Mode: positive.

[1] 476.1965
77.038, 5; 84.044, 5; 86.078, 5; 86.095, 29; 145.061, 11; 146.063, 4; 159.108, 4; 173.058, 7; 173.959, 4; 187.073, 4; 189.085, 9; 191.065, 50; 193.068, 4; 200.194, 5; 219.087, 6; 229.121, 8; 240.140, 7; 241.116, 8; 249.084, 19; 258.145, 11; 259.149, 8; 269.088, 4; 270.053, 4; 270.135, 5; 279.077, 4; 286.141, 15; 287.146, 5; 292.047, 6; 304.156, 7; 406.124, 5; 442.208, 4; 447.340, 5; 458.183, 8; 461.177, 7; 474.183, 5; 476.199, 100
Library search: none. No formula scored well. Losses from the precursor: H2O to 458.183. Fragments with one fitting formula: 84.044 C4H6NO+, 77.038 C6H5+. It comes off at 2.2 min.

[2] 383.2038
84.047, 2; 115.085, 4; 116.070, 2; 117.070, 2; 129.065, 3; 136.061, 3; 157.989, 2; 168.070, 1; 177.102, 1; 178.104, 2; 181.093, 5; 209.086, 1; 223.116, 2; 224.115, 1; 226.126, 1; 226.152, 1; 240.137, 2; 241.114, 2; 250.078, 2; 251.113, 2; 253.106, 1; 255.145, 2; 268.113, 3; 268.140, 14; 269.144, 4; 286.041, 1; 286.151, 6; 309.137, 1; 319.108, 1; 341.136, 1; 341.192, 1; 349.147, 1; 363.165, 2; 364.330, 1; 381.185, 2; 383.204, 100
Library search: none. No formula scored well. Fragments with one fitting formula: 129.065 C5H9N2O2+, 117.070 C9H9+, 116.070 C5H10NO2+. It comes off at 2.3 min.

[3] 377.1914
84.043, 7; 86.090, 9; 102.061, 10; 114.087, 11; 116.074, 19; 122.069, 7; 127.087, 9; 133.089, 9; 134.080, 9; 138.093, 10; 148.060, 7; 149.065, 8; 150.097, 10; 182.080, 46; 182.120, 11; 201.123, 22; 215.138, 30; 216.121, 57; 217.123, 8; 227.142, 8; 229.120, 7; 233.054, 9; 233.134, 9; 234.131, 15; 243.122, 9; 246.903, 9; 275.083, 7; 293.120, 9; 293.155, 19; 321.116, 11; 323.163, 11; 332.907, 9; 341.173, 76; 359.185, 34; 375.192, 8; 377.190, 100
Tentative composition C16H29N2O8+. This spectrum alone may not be enough to confirm it. It comes off at 2.3 min.

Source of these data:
Organism: Homo sapiens
MS platform: maXis impact HD
Preparation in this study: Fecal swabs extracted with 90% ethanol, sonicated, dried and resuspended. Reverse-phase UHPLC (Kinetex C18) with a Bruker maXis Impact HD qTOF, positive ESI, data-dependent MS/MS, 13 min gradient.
Extract: 90% ethanol-water
Method: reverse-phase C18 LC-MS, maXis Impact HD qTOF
Material: stool (fecal swab)
Data set: American Gut Phase 1 - Metabolomics
Accession: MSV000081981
